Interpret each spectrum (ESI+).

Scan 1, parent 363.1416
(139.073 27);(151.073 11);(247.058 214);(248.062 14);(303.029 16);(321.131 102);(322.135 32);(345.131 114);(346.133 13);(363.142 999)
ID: Best ion formula, uncertain: C17H24NaO7+. Confidence 0.84. Retention time: 3.3 min.
Peak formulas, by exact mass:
363.142 precursor
345.131 C17H22NaO6+ (loss of H2O)
321.131 C15H22NaO6+ (loss of C2H2O)
247.058 C11H12NaO5+
151.073 C7H12NaO2+
139.073 C6H12NaO2+

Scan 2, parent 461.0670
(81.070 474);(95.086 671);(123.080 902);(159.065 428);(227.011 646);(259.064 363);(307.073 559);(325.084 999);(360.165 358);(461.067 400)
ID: Ion C19H22ClO9S+, likely [M+H]+ of C19H21ClO9S; structure open. This scan alone may not settle the call. Confidence 0.74. Retention time: 3.2 min.
Peak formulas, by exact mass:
461.067 precursor
325.084 C16H18ClO5+
307.073 C16H16ClO4+
259.064 C11H15O5S+
227.011 C10H8ClO4+
159.065 C7H11O4+
123.080 C8H11O+
95.086 C7H11+
81.070 C6H9+

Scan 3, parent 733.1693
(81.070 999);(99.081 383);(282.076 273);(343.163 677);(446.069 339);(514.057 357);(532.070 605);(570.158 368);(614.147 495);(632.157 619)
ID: Small ions: 99.081 C6H11O+, 81.070 C6H9+. Retention time: 4.3 min.

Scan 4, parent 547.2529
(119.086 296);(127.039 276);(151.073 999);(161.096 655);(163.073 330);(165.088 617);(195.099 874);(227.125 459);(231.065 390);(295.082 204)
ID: Best ion formula, uncertain: C29H39O10+. Another ion of the same compound would help confirm this. Retention time: 4.2 min.

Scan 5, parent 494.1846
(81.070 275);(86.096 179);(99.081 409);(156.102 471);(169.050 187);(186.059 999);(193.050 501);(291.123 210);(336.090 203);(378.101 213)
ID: Best ion formula, uncertain: C24H32NO8S+. Confidence 0.84. Retention time: 4.5 min.
Peak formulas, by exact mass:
378.101 C18H20NO6S+
336.090 C16H18NO5S+
291.123 C16H19O5+
193.050 C10H9O4+
186.059 C8H12NO2S+
169.050 C8H9O4+
156.102 C8H14NO2+
99.081 C6H11O+
86.096 C5H12N+
81.070 C6H9+

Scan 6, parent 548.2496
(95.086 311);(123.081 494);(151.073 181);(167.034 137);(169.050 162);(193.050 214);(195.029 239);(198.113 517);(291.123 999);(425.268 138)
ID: Best ion formula, uncertain: C28H38NO10+. Confidence 0.62. Retention time: 4.5 min.
Peak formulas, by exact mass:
291.123 C16H19O5+
198.113 C10H16NO3+
195.029 C9H7O5+
193.050 C10H9O4+
169.050 C8H9O4+
167.034 C8H7O4+
123.081 C8H11O+
95.086 C7H11+

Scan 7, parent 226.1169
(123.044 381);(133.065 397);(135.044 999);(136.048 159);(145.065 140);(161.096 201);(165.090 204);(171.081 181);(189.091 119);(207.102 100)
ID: Small ions: 123.044 C7H7O2+. Retention time: 2.3 min.

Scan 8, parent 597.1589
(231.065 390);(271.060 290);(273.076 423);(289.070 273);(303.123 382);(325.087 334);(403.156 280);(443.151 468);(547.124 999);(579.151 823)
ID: Ion C30H29O13+, likely [M+H]+ of C30H28O13; structure open. Confidence 0.88. Retention time: 4.4 min.
Peak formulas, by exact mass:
579.151 C30H27O12+ (loss of H2O)
547.124 C29H23O11+ (loss of CH6O2)
303.123 C17H19O5+
289.070 C15H13O6+
273.076 C15H13O5+
271.060 C15H11O5+
231.065 C13H11O4+

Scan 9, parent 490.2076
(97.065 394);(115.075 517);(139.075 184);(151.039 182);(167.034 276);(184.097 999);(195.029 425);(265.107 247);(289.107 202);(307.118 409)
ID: Best ion formula, uncertain: C25H32NO9+. Confidence 0.60. Retention time: 3.6 min.
Peak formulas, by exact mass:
307.118 C16H19O6+
289.107 C16H17O5+
265.107 C14H17O5+
195.029 C9H7O5+
184.097 C9H14NO3+
167.034 C8H7O4+
151.039 C8H7O3+
139.075 C8H11O2+
115.075 C6H11O2+
97.065 C6H9O+

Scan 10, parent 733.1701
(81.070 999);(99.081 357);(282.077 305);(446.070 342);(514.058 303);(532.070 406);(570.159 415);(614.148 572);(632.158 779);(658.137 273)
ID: Tentative formulas, best first: C25H38N2O21P+, score 0.11. Mass differences fit C2H5NO2 to 658.137. Small ions: 99.081 C6H11O+, 81.070 C6H9+. Retention time: 4.6 min.

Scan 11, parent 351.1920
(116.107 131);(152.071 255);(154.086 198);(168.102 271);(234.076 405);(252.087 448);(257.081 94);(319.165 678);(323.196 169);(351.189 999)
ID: Tentative formulas, best first: C18H27N2O5+, score 0.85. Top candidate: [M+H]+ of C18H26N2O5. Assuming C18H27N2O5+: fragments: 323.196 C17H27N2O4+, 319.165 C17H23N2O4+, 252.087 C12H14NO5+, 234.076 C12H12NO4+, 168.102 C9H14NO2+, 154.086 C8H12NO2+, 152.071 C8H10NO2+, 116.107 C6H14NO+. Mass differences fit CO to 323.196, CH4O to 319.165. Retention time: 4.7 min.

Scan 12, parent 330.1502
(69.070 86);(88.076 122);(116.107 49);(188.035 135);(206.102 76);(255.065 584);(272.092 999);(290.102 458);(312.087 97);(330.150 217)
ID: Small ions: 88.076 C4H10NO+, 69.070 C5H9+. Retention time: 3.3 min.

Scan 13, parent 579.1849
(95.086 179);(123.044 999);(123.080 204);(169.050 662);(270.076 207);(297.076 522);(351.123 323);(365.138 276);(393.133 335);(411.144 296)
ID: Best ion formula, uncertain: C31H31O11+. Confidence 0.78. Retention time: 4.5 min.
Peak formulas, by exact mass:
411.144 C23H23O7+
393.133 C23H21O6+
365.138 C22H21O5+
351.123 C21H19O5+
297.076 C17H13O5+
169.050 C8H9O4+
123.080 C8H11O+
123.044 C7H7O2+
95.086 C7H11+

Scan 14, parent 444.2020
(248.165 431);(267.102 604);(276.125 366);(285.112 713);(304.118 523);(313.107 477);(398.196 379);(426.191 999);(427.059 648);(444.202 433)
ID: Ion C24H30NO7+, likely [M+H]+ of C24H29NO7; structure open. Confidence 0.78. Retention time: 4.8 min.
Peak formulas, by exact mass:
444.202 precursor
426.191 C24H28NO6+ (loss of H2O)
398.196 C23H28NO5+ (loss of CH2O2)
313.107 C18H17O5+
304.118 C16H18NO5+
285.112 C17H17O4+
267.102 C17H15O3+
248.165 C15H22NO2+

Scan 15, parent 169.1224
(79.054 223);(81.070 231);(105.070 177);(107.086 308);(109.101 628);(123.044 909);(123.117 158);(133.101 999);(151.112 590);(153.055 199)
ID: Ion C10H17O2+, likely [M+H]+ of C10H16O2; structure open. Likely class: Lactones. Confidence 0.90. Retention time: 3.7 min.
Peak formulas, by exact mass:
151.112 C10H15O+ (loss of H2O)
133.101 C10H13+ (loss of 2 H2O)
123.117 C9H15+ (loss of CH2O2)
109.101 C8H13+ (loss of C2H4O2)
107.086 C8H11+ (loss of C2H6O2)
105.070 C8H9+ (loss of C2H8O2)
81.070 C6H9+ (loss of C4H8O2)
79.054 C6H7+ (loss of C4H10O2)

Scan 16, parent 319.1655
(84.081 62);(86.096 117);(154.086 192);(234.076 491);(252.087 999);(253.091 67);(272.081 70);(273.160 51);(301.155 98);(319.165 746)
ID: Ion C17H23N2O4+, likely [M+H]+ of C17H22N2O4; structure open. Retention time: 5.1 min.

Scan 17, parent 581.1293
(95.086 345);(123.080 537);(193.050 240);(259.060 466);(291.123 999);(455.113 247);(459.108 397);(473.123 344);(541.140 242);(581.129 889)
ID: Best ion formula, uncertain: C29H25O13+. Confidence 0.58. Retention time: 4.4 min.
Peak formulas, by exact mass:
581.129 precursor
473.123 C27H21O8+
459.108 C26H19O8+
455.113 C27H19O7+
259.060 C14H11O5+
193.050 C10H9O4+
123.080 C8H11O+
95.086 C7H11+

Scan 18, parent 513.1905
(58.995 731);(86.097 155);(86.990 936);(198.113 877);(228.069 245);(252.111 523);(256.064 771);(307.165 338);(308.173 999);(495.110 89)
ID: Tentative formulas, best first: C23H33N2O9S+, score 0.34. Small ions: 86.097 C5H12N+. Possible markers: 86.097 (leucine or isoleucine immonium). Retention time: 5.0 min.

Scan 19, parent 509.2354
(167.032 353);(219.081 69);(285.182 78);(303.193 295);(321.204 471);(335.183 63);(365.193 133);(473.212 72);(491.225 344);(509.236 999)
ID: Mass differences fit H2O to 491.225. Retention time: 3.6 min.

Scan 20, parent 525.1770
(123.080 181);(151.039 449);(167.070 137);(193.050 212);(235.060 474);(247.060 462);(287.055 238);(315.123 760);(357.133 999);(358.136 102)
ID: Ion C28H29O10+, likely [M+H]+ of C28H28O10; structure open. Confidence 0.84. Retention time: 4.3 min.
Peak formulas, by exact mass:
357.133 C20H21O6+
315.123 C18H19O5+
287.055 C15H11O6+
247.060 C13H11O5+
235.060 C12H11O5+
193.050 C10H9O4+
167.070 C9H11O3+
151.039 C8H7O3+
123.080 C8H11O+

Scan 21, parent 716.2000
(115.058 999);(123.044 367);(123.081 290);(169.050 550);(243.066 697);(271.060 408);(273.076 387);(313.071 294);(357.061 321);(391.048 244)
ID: Tentative formulas, best first: C34H38NO14S+, score 0.25. Small ions: 169.050 C8H9O4+, 123.081 C8H11O+, 123.044 C7H7O2+. Retention time: 5.0 min.

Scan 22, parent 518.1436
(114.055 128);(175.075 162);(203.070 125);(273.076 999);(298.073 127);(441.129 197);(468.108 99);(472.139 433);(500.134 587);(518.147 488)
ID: Mass differences fit H2O to 500.134, CH2O2 to 472.139. Small ions: 114.055 C5H8NO2+. Retention time: 4.4 min.

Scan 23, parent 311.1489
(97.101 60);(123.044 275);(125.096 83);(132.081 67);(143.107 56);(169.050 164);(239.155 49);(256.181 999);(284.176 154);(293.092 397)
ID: Best ion formula, uncertain: C16H23O6+. Some main peaks are unassigned, so the spectrum may be mixed. Retention time: 4.6 min.

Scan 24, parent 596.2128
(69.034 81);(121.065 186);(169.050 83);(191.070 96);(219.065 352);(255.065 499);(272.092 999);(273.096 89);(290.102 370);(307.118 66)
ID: Small ions: 169.050 C8H9O4+, 121.065 C8H9O+, 69.034 C4H5O+. Retention time: 3.3 min.

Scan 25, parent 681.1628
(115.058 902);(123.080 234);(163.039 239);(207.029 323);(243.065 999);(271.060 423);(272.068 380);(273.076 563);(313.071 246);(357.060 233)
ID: Small ions: 123.080 C8H11O+. Retention time: 5.1 min.

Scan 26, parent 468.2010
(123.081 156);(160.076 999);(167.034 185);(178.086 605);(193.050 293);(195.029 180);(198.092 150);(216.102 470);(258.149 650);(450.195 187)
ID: Ion C26H30NO7+, likely [M+H]+ of C26H29NO7; structure open. Confidence 0.83. Retention time: 4.6 min.
Peak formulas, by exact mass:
258.149 C16H20NO2+
216.102 C13H14NO2+
198.092 C13H12NO+
195.029 C9H7O5+
193.050 C10H9O4+
178.086 C10H12NO2+
167.034 C8H7O4+
160.076 C10H10NO+
123.081 C8H11O+

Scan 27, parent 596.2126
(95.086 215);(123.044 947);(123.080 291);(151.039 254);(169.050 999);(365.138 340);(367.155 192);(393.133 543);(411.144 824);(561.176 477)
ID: Best ion formula, uncertain: C31H34NO11+. Confidence 0.60. Retention time: 4.5 min.
Peak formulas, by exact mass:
561.176 C31H29O10+ (loss of H2O + NH3)
411.144 C23H23O7+
393.133 C23H21O6+
367.155 C22H23O5+
365.138 C22H21O5+
169.050 C8H9O4+
151.039 C8H7O3+
123.080 C8H11O+
123.044 C7H7O2+
95.086 C7H11+

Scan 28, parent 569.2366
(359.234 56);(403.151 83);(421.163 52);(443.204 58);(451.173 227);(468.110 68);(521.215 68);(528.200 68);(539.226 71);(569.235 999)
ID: Best ion formula, uncertain: C29H38NaO10+. Confidence 0.80. Retention time: 4.2 min.
Peak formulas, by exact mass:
569.235 precursor
539.226 C28H36NaO9+ (loss of CH2O)
521.215 C28H34NaO8+ (loss of CH4O2)
451.173 C24H28NaO7+
443.204 C23H32NaO7+
421.163 C23H26NaO6+
403.151 C23H24NaO5+
359.234 C24H32NaO+

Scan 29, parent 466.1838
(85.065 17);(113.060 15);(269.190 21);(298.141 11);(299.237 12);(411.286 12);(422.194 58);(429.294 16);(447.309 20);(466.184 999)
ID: Best ion formula, uncertain: C24H29NNaO7+. Confidence 0.81. Retention time: 4.8 min.
Peak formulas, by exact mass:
466.184 precursor
422.194 C23H29NNaO5+ (loss of CO2)
298.141 C16H21NNaO3+
269.190 C19H25O+
113.060 C6H9O2+
85.065 C5H9O+

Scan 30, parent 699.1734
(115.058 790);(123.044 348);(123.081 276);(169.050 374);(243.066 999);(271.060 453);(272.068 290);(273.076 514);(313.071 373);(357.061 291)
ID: Tentative formulas, best first: C34H35O14S+, score 0.35. Small ions: 169.050 C8H9O4+, 123.081 C8H11O+, 123.044 C7H7O2+. Retention time: 5.0 min.

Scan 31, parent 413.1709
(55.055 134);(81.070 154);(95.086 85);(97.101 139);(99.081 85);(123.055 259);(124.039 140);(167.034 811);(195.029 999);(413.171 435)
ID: Tentative formulas, best first: C22H25N2O6+, score 0.69. Top candidate: [M+H]+ of C22H24N2O6. Assuming C22H25N2O6+: fragments: 195.029 C9H7O5+, 167.034 C8H7O4+, 124.039 C6H6NO2+, 123.055 C6H7N2O+, 99.081 C6H11O+, 97.101 C7H13+, 95.086 C7H11+, 81.070 C6H9+, 55.055 C4H7+. Retention time: 3.0 min.

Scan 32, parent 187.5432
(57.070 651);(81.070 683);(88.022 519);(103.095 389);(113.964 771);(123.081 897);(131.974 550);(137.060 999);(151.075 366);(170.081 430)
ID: Unassigned. Retention time: 1.9 min.

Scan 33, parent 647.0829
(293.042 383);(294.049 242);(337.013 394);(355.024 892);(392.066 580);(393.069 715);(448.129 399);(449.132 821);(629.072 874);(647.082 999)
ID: Mass differences fit H2O to 629.072. Retention time: 4.5 min.

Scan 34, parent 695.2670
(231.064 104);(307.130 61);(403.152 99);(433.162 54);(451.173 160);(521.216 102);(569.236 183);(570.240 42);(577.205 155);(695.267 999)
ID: Best ion formula, uncertain: C35H44NaO13+. Confidence 0.84. Retention time: 4.7 min.
Peak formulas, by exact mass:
695.267 precursor
577.205 C30H34NaO10+
569.236 C29H38NaO10+
451.173 C24H28NaO7+
433.162 C24H26NaO6+
403.152 C23H24NaO5+
307.130 C18H20NaO3+

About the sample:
Organism: Alternaria
Acquired on: Q Exactive
Preparation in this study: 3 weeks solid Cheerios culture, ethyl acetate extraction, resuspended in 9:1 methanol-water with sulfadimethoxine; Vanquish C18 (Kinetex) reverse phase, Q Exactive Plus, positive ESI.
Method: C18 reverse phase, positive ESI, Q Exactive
Time: 3 weeks
Extract: ethyl acetate
Material: fungal culture extract
Data set: Chemical and Genetic Fungal Diversity
Repository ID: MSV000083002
